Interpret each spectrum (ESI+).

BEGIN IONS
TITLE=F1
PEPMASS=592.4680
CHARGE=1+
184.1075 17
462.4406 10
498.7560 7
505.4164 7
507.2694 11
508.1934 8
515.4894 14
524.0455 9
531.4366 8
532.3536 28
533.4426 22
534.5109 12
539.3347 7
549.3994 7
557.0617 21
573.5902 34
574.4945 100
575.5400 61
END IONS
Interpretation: Composition C32H67NO6P+; not identified further. A better scan would help confirm this. Much of the strong signal is not assigned to this ion. tR 14.4 min.

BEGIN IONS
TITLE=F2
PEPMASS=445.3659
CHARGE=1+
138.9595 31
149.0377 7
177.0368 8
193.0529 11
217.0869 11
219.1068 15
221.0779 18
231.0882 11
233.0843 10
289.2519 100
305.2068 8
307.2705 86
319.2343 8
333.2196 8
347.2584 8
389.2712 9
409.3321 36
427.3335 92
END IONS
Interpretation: Tentative composition C29H49O3+. Much of the strong signal is not assigned to this ion. tR 14.2 min.

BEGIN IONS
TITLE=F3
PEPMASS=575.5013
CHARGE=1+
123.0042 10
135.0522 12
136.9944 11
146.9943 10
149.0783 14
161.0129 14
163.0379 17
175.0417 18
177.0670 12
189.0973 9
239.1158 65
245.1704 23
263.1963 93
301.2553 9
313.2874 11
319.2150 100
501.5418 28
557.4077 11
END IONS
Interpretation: Composition C37H67O4+; not identified further. A better scan would help confirm this. Much of the strong signal is not assigned to this ion. tR 14.8 min.

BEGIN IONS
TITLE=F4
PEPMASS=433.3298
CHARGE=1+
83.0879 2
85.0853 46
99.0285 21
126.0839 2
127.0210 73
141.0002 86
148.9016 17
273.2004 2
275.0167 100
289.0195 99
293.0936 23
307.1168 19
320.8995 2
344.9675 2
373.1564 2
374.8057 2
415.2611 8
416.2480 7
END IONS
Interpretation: Tentative composition C27H45O4+. A better scan would help confirm this. Much of the strong signal is not assigned to this ion. tR 14.5 min.

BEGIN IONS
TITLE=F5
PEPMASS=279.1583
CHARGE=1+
95.0850 12 C7H11+ (loss of C9H12O4)
109.0653 8 C7H9O+ (loss of C9H14O3)
109.1008 16 C8H13+ (loss of C8H10O4)
121.1014 8 C9H13+ (loss of C7H10O4)
123.0802 11 C8H11O+ (loss of C8H12O3)
123.1164 11 C9H15+ (loss of C7H8O4)
137.0958 13 C9H13O+ (loss of C7H10O3)
149.0231 76 C8H5O3+ (loss of C8H18O)
149.1323 8 C11H17+ (loss of C5H6O4)
163.1121 8 C11H15O+ (loss of C5H8O3)
191.1049 10
219.1871 17
233.1165 8 C14H17O3+ (loss of C2H6O)
233.1540 10 C15H21O2+ (loss of CH2O2)
261.1467 15
261.1840 9
261.2198 12
279.1565 100 precursor
END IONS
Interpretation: Ion C16H23O4+, likely [M+H]+ of C16H22O4; structure open. Estimated probability 0.90. tR 14.4 min.
Chance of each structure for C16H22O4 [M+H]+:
- Dibutyl phthalate, CCCCOC(=O)c1ccccc1C(=O)OCCCC: 0.20
- Octyl hydrogen phthalate, CCCCCCCCOC(=O)c1ccccc1C(=O)O: 0.04
- none of these: 0.76

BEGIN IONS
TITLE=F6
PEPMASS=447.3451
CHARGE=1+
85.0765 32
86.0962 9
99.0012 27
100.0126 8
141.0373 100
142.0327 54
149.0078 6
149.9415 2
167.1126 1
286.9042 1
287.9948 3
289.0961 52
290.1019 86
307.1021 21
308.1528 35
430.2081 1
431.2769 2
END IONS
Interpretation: Tentative composition C28H47O4+. A better scan would help confirm this. Much of the strong signal is not assigned to this ion. tR 15.1 min.

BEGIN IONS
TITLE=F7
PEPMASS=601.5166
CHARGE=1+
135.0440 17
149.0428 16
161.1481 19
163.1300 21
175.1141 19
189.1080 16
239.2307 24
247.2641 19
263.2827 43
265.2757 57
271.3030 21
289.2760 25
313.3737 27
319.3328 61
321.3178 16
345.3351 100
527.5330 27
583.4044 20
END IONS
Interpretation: Tentative composition C39H69O4+. A better scan would help confirm this. tR 15.4 min.

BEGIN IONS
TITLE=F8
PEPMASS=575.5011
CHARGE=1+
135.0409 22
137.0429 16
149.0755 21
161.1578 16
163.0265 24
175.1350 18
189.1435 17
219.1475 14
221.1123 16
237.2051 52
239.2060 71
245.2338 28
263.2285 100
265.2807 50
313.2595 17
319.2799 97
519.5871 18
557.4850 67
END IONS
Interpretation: Composition C37H67O4+; not identified further. A better scan would help confirm this. tR 14.6 min.

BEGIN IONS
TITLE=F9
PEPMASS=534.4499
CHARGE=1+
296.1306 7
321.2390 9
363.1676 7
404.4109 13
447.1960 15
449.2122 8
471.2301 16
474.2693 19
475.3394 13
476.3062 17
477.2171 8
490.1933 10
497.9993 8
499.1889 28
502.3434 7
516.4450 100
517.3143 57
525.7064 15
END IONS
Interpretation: Tentative composition C33H60NO4+. Much of the strong signal is not assigned to this ion. tR 15.2 min.

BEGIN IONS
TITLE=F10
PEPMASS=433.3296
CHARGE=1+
98.9838 17
118.9034 1
149.0232 100 C8H5O3+
167.0700 4 C9H11O3+
199.8277 2
199.8451 2
208.9541 3
210.9500 4
313.0366 1
391.2018 2
END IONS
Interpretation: Tentative composition C27H45O4+. A better scan would help confirm this. Estimated probability 0.83. tR 15.0 min.

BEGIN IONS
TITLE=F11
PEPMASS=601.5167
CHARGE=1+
93.0695 11 C7H9+
95.0852 41 C7H11+
97.1008 14 C7H13+
107.0853 11 C8H11+
109.1010 27 C8H13+
111.1166 7 C8H15+
121.1010 23 C9H13+
123.1167 18 C9H15+
133.1011 7 C10H13+
135.1168 22 C10H15+
137.1324 9 C10H17+
149.1323 13 C11H17+
161.1324 6 C12H17+
163.1480 9 C12H19+
247.2419 8 C18H31+
263.2368 16 C18H31O+
265.2522 20 C18H33O+
601.5182 100 precursor
END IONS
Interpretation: Ion C39H69O4+, likely [M+H-H2O]+ of C39H70O5; structure open. Estimated probability 0.84. tR 15.1 min.

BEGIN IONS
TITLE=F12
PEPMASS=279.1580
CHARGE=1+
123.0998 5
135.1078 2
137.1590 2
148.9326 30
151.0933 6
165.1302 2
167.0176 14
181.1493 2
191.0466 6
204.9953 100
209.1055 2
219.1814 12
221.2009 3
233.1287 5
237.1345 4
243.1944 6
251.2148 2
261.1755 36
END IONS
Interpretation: Composition C16H23O4+; not identified further. A better scan would help confirm this. Much of the strong signal is not assigned to this ion. tR 15.3 min.

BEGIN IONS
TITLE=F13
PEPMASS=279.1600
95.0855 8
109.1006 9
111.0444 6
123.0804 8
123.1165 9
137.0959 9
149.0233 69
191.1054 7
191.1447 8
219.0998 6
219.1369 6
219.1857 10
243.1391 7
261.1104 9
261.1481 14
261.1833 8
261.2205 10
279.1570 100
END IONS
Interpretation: Neutral losses: 2 H2O to 243.1391. Low-mass fragments fit 137.0959 C9H13O+, 123.1165 C9H15+, 123.0804 C8H11O+, 109.1006 C8H13+, 95.0855 C7H11+. No formula scored well. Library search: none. tR 15.5 min.

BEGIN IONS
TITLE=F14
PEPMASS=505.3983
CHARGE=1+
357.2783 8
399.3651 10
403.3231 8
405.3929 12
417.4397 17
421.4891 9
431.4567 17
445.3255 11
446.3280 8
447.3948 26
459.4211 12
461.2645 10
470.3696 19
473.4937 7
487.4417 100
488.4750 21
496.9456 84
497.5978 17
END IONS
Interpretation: Tentative composition C30H53N2O4+. A better scan would help confirm this. Much of the strong signal is not assigned to this ion. tR 15.4 min.

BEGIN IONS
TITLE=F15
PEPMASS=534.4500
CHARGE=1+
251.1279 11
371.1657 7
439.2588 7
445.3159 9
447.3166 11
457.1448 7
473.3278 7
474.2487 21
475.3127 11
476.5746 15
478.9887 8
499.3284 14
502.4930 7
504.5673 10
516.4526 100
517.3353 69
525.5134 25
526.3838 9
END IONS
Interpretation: Tentative composition C33H60NO4+. A better scan would help confirm this. Much of the strong signal is not assigned to this ion. tR 15.5 min.

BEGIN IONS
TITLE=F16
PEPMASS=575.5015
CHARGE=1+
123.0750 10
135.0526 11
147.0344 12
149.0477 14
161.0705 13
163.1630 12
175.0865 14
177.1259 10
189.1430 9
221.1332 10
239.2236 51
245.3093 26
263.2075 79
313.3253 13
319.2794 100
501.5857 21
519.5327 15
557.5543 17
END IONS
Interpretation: Composition C37H67O4+; not identified further. A better scan would help confirm this. Much of the strong signal is not assigned to this ion. tR 14.9 min.

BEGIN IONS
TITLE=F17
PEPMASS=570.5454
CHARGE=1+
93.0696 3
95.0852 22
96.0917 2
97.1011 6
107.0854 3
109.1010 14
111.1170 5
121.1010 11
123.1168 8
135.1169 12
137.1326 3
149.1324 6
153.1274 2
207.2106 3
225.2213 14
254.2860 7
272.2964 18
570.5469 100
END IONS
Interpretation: Low-mass fragments fit 153.1274 C10H17O+, 149.1324 C11H17+, 137.1326 C10H17+, 135.1169 C10H15+, 123.1168 C9H15+, 121.1010 C9H13+, 111.1170 C8H15+, 109.1010 C8H13+, 107.0854 C8H11+, 97.1011 C7H13+, 95.0852 C7H11+, 93.0696 C7H9+. No formula scored well. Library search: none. tR 15.4 min.

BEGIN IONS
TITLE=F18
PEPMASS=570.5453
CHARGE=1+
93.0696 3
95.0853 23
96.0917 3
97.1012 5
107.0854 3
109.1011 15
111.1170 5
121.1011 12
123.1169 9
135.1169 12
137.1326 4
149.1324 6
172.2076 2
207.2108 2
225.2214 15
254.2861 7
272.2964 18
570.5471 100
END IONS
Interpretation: Low-mass fragments fit 149.1324 C11H17+, 137.1326 C10H17+, 135.1169 C10H15+, 123.1169 C9H15+, 121.1011 C9H13+, 111.1170 C8H15+, 109.1011 C8H13+, 107.0854 C8H11+, 97.1012 C7H13+, 95.0853 C7H11+, 93.0696 C7H9+. No formula scored well. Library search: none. tR 15.6 min.

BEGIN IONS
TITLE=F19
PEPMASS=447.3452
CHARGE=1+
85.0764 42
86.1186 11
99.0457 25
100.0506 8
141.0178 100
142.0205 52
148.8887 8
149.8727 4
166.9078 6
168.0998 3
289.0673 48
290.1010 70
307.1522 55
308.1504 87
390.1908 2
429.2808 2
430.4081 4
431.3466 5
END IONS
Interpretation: Tentative composition C28H47O4+. Much of the strong signal is not assigned to this ion. tR 14.7 min.

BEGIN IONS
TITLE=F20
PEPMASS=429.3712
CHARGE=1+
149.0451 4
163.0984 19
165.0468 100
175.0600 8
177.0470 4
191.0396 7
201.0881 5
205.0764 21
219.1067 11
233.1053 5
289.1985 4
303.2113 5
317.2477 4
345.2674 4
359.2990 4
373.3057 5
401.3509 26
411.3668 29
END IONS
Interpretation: Composition C29H49O2+; not identified further. A better scan would help confirm this. Much of the strong signal is not assigned to this ion. tR 15.5 min.

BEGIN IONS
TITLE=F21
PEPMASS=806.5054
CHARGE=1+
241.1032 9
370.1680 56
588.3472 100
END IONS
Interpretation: Tentative composition C48H69N3NaO6+. A better scan would help confirm this. tR 14.1 min.

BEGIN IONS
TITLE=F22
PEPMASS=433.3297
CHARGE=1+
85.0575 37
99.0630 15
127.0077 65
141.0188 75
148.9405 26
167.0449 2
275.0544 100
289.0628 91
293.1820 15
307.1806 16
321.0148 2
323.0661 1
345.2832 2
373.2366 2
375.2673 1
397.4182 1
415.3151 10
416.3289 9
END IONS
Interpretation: Tentative composition C27H45O4+. A better scan would help confirm this. Much of the strong signal is not assigned to this ion. tR 14.7 min.

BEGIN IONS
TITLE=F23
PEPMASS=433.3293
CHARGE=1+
98.8970 2
98.9837 15
119.8340 2
123.1169 2
130.0899 2
136.9974 2
149.0231 100 C8H5O3+
167.0688 3
201.2030 2
210.9511 5
217.1034 2
264.0021 2
266.9588 2
END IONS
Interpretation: Tentative composition C27H45O4+. A better scan would help confirm this. Estimated probability 0.83. tR 15.2 min.

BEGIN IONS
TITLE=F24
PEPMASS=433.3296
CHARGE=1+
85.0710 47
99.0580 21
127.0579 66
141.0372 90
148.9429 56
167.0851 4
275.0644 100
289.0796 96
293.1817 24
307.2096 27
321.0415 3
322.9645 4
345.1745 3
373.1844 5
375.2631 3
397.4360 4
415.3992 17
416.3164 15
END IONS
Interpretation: Tentative composition C27H45O4+. A better scan would help confirm this. Much of the strong signal is not assigned to this ion. tR 15.0 min.

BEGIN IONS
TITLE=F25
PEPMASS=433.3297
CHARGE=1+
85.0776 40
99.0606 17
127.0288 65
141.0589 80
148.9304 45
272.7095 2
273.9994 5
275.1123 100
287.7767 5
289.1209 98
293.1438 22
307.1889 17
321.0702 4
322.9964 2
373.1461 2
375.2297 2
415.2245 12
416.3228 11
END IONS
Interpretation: Tentative composition C27H45O4+. Much of the strong signal is not assigned to this ion. tR 14.9 min.

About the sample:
Instrument: LTQ Velos ETD
Sample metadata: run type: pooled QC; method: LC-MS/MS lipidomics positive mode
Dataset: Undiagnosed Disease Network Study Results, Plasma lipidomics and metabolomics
